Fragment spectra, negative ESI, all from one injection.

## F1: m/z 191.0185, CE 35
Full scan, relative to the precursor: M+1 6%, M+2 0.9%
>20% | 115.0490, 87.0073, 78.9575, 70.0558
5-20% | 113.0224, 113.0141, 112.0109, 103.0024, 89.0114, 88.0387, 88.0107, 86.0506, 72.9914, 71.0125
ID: Composition C6H7O7-; not identified further. This scan alone may not settle the call. Some main peaks are unassigned, so the spectrum may be mixed. Retention time: 509 s.

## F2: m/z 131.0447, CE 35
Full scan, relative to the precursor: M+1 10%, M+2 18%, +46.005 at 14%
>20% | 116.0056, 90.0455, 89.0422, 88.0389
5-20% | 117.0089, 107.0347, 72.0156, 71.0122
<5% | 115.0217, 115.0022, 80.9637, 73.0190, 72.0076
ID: Mass differences fit HNCO to 88.0389. Retention time: 469 s.

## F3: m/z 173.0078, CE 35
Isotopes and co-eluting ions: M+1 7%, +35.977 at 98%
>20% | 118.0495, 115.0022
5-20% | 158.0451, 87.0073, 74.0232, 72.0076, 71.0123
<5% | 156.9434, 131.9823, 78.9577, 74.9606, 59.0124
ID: Composition C6H5O6-; not identified further. This scan alone may not settle the call. Some main peaks are unassigned, so the spectrum may be mixed. Retention time: 410 s.

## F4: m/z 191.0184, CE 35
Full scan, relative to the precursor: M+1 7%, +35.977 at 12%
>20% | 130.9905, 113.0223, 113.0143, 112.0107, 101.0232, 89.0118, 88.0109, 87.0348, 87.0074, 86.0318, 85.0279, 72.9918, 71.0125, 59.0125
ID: Tentative composition C6H7O7-. Some main peaks are unassigned, so the spectrum may be mixed. Retention time: 452 s.

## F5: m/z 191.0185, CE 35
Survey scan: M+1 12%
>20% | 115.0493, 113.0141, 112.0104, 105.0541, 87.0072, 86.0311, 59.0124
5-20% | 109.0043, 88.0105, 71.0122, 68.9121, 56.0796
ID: Composition C6H7O7-; not identified further. This scan alone may not settle the call. Some main peaks are unassigned, so the spectrum may be mixed. Retention time: 566 s.

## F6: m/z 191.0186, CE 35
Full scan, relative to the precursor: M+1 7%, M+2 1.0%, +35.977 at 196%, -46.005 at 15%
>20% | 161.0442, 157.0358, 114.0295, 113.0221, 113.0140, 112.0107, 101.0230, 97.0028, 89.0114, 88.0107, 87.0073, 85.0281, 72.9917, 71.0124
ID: Tentative composition C6H7O7-. Some main peaks are unassigned, so the spectrum may be mixed. Retention time: 416 s.

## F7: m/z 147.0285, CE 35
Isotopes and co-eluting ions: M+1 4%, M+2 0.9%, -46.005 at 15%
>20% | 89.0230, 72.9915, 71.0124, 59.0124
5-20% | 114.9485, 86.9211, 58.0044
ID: Tentative composition C5H7O5-. Retention time: 413 s.

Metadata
Organism: Mus musculus
Instrument: Thermo Q Exactive Orbitrap
Preparation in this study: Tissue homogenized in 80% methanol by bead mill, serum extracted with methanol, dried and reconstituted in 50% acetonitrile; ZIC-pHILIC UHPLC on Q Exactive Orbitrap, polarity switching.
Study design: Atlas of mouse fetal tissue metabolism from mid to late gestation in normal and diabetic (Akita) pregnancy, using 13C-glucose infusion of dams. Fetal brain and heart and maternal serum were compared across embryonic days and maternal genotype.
This injection: time: embryonic day 15; treatment: 13C-glucose infusion of dam for 3 hours; health: normal pregnancy (euglycemic); material: fetal brain; genotype: wild type dam
Dataset: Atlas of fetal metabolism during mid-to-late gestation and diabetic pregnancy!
